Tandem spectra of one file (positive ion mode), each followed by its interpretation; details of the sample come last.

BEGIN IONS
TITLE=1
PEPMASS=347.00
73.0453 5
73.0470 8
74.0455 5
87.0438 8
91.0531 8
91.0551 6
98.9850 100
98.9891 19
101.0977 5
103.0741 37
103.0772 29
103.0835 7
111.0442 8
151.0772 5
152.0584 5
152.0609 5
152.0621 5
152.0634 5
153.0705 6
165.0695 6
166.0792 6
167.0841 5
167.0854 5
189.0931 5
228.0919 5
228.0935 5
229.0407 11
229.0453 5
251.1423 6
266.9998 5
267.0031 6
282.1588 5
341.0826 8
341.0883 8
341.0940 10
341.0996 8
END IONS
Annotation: Small ions: 111.0442 C6H7O2+, 87.0438 C4H7O2+. Retention time: 4.5 min.

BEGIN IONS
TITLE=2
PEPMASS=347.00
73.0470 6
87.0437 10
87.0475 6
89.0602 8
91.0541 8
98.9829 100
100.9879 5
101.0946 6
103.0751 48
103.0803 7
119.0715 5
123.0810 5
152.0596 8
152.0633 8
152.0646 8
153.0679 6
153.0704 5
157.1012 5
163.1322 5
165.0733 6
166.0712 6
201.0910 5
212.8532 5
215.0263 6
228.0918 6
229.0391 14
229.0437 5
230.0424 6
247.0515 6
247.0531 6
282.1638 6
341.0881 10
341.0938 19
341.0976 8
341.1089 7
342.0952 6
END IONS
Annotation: Small ions: 103.0751 C5H11O2+, 91.0541 C7H7+, 89.0602 C4H9O2+, 87.0437 C4H7O2+. Retention time: 4.5 min.

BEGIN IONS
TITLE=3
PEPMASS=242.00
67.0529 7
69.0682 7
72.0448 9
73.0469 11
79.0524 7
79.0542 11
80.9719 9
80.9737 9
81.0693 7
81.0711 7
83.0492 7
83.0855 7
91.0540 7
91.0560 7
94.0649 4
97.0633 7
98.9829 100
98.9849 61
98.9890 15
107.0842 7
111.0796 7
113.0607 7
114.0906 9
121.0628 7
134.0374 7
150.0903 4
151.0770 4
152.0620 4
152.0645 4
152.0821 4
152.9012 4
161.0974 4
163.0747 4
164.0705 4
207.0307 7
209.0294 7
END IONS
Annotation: No confident match or formula. Retention time: 4.5 min.

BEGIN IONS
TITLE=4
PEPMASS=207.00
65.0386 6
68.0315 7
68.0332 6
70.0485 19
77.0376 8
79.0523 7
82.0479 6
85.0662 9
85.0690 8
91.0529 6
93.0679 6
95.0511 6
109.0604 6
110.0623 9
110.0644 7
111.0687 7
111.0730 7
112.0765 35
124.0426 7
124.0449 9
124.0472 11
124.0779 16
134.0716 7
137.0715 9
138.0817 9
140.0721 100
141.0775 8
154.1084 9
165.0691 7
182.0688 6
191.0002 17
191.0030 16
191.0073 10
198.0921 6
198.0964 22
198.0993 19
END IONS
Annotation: Unknown. Retention time: 4.5 min.

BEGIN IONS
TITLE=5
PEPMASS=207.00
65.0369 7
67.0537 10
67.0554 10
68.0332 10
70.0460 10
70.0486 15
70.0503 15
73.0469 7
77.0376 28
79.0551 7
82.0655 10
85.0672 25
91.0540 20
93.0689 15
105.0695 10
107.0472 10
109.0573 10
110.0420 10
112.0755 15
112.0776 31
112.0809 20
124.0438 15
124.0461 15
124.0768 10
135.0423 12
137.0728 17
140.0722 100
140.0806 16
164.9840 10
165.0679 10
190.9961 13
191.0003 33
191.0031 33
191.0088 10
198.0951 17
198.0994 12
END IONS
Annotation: No annotation. Retention time: 4.5 min.

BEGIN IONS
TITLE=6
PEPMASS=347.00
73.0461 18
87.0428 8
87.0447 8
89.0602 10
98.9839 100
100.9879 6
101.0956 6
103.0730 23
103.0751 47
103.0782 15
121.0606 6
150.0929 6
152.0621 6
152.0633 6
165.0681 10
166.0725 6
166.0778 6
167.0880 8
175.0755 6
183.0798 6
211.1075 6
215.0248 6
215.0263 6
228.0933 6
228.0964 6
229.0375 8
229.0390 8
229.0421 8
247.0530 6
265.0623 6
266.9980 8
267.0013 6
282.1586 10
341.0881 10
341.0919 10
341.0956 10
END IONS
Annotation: Small ions: 103.0751 C5H11O2+, 89.0602 C4H9O2+. Retention time: 4.5 min.

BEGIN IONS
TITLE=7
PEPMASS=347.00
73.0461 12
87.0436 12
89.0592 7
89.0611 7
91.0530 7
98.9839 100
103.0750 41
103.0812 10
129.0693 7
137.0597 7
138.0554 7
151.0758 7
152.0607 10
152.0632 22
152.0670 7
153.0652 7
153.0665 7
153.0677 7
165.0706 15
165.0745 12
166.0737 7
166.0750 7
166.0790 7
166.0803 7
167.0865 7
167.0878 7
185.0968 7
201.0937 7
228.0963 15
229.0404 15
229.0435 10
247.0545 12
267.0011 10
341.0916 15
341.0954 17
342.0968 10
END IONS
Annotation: Small ions: 138.0554 C7H8NO2+, 137.0597 C8H9O2+, 103.0750 C5H11O2+, 87.0436 C4H7O2+. Retention time: 4.5 min.

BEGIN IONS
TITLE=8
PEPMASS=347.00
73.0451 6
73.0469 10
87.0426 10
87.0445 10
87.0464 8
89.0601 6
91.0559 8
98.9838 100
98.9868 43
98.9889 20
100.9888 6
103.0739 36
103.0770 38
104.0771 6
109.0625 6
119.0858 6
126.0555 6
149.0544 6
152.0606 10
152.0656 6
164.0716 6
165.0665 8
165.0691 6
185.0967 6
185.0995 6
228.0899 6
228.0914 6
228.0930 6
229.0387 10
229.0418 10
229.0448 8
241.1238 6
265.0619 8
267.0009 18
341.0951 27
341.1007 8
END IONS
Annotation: Small ions: 126.0555 C6H8NO2+, 119.0858 C9H11+, 89.0601 C4H9O2+, 87.0445 C4H7O2+. Retention time: 4.5 min.

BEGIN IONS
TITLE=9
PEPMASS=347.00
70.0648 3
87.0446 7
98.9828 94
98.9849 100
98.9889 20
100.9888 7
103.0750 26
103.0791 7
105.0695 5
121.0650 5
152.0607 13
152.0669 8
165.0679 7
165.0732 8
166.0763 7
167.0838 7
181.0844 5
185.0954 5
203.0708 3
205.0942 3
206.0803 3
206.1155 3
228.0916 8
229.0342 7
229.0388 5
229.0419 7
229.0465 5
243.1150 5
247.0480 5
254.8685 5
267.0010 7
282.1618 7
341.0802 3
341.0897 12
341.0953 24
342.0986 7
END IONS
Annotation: Small ions: 121.0650 C8H9O+, 105.0695 C8H9+, 103.0750 C5H11O2+, 87.0446 C4H7O2+. Retention time: 4.5 min.

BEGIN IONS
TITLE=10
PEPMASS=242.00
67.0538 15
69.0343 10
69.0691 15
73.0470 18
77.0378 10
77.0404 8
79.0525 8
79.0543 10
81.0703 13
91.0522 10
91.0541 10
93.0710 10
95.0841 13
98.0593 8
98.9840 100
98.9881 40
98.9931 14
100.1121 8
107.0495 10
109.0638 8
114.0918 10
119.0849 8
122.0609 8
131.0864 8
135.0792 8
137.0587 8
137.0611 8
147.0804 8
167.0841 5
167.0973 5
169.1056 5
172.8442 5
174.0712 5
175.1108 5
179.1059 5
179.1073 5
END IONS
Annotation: Unknown. Retention time: 4.5 min.

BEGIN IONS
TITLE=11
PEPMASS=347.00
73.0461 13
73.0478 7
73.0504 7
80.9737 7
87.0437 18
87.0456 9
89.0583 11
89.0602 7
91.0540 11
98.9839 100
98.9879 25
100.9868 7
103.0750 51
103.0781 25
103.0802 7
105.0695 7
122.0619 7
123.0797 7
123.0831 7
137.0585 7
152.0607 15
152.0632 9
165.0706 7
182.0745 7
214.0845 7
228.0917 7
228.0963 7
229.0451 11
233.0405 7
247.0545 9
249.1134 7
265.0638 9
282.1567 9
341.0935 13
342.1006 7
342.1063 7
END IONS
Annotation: Small ions: 105.0695 C8H9+, 103.0750 C5H11O2+, 91.0540 C7H7+, 89.0602 C4H9O2+, 87.0437 C4H7O2+. Retention time: 4.5 min.

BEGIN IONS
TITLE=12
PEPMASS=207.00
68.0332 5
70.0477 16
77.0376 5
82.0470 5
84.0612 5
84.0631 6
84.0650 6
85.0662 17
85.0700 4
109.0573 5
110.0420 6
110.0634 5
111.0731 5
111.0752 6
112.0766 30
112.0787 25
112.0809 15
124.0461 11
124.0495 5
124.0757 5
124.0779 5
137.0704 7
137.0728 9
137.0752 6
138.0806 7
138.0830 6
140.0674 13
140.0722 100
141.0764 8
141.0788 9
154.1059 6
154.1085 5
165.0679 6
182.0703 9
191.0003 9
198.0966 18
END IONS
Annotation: Not annotated. Retention time: 4.5 min.

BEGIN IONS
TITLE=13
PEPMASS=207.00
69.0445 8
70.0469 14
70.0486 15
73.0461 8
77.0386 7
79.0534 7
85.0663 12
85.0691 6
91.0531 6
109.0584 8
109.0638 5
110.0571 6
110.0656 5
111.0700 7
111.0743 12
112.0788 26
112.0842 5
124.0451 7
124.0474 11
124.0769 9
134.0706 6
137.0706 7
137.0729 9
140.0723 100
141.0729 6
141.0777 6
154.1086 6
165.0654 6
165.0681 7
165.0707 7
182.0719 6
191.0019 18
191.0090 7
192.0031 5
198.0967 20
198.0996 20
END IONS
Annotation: No confident match or formula. Retention time: 4.5 min.

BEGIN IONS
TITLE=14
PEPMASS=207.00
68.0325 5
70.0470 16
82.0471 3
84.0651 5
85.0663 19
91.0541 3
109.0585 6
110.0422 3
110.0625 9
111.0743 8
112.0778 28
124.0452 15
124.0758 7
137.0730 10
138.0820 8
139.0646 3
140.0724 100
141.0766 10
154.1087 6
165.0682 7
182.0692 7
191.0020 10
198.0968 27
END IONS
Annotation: Unknown. Retention time: 4.5 min.

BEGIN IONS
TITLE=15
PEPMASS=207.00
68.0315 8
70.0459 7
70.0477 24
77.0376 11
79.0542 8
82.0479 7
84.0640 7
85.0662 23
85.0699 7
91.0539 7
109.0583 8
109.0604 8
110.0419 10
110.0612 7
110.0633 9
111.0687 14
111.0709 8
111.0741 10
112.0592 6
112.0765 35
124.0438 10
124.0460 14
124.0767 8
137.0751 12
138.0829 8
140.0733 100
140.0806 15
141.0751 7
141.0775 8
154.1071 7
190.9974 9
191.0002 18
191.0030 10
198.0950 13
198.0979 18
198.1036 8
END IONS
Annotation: Unknown. Retention time: 4.5 min.

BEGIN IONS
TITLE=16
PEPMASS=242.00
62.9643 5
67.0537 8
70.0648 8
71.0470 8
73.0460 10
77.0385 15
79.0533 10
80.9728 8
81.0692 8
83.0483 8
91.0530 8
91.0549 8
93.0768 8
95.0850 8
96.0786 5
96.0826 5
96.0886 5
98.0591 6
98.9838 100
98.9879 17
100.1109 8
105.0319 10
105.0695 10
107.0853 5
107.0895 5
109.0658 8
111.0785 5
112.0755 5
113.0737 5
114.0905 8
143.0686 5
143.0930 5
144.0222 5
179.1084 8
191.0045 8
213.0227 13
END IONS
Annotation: Not annotated. Retention time: 4.5 min.

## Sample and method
Study organism: Water
Material: drinking water passive sampler extract
Method: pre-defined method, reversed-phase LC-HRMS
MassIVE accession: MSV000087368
